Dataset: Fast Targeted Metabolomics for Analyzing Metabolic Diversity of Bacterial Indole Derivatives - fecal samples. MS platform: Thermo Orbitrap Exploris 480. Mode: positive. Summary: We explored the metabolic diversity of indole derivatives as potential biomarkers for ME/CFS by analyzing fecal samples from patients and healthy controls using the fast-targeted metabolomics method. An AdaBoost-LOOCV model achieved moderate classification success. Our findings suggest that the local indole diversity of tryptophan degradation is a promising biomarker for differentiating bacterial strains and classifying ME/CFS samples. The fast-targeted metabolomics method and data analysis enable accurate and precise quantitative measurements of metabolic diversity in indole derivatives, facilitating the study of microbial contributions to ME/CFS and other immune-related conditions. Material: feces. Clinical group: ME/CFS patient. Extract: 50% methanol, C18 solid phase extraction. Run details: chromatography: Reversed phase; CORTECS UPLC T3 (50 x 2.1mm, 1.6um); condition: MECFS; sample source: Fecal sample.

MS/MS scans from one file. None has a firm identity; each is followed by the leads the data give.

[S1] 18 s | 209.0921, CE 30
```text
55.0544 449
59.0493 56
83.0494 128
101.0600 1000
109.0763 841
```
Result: Ion C10H13N2O3+, likely [M+H]+ of C10H12N2O3; structure open.
Peak formulas, by exact mass: 55.0544 = C4H7+ (loss of C6H6N2O3); 59.0493 = C3H7O+ (loss of C7H6N2O2); 83.0494 = C5H7O+ (loss of C5H6N2O2); 101.0600 = C5H9O2+ (loss of C5H4N2O); 109.0763 = C6H9N2+ (loss of C4H4O3)

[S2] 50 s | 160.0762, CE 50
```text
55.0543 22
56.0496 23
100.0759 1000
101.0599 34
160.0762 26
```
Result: Ion formula C10H10NO+; adduct and structure open.

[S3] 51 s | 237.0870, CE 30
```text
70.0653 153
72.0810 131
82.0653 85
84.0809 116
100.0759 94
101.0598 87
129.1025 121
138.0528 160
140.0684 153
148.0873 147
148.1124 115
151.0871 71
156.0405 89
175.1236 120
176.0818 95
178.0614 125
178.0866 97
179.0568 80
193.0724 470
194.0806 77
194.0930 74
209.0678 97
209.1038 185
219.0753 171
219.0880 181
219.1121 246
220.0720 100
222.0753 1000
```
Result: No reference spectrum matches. Formula: undetermined. Low-mass fragments fit 151.0871 C8H11N2O+, 101.0598 C5H9O2+, 100.0759 C5H10NO+, 84.0809 C5H10N+, 82.0653 C5H8N+, 72.0810 C4H10N+, 70.0653 C4H8N+. Possible markers: 70.0653 (proline immonium).

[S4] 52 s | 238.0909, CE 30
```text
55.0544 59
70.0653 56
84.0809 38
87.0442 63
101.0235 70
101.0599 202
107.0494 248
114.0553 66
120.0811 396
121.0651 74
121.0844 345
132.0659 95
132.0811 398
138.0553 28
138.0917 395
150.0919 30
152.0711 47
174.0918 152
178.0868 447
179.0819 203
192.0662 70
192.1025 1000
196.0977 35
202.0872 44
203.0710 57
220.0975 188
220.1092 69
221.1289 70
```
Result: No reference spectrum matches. Candidate ion formulas, none certain: C12H16NO2S+, score 0.36. Low-mass fragments fit 138.0917 C8H12NO+, 132.0811 C9H10N+, 132.0659 C5H10NO3+, 121.0651 C8H9O+, 120.0811 C8H10N+, 114.0553 C5H8NO2+, 107.0494 C7H7O+, 101.0599 C5H9O2+, 101.0235 C4H5O3+, 87.0442 C4H7O2+, 70.0653 C4H8N+, 55.0544 C4H7+. Possible markers: 120.0811 (phenylalanine immonium).

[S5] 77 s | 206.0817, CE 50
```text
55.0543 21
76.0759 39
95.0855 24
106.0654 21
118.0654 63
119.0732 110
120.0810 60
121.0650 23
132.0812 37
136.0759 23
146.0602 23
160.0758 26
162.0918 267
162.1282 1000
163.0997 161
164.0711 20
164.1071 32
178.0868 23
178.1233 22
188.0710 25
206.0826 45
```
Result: Ion formula probably C11H12NO3+.

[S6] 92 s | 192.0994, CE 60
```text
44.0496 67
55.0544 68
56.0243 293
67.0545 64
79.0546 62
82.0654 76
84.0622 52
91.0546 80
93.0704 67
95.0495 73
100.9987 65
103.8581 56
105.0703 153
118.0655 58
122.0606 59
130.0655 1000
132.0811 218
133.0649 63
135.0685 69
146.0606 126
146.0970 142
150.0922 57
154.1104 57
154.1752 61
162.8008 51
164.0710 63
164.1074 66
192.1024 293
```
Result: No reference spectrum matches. Formula: undetermined. Low-mass fragments fit 146.0606 C9H8NO+, 122.0606 C7H8NO+, 118.0655 C8H8N+, 95.0495 C6H7O+, 93.0704 C7H9+, 82.0654 C5H8N+, 79.0546 C6H7+, 67.0545 C5H7+, 55.0544 C4H7+, 44.0496 C2H6N+.

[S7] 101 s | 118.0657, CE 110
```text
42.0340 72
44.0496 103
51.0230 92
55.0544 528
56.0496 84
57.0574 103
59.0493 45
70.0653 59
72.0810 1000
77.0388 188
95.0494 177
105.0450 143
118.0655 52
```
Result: Ion formula probably C8H8N+. This spectrum alone may not be enough to confirm it. Much of the strong signal is not assigned to this ion.
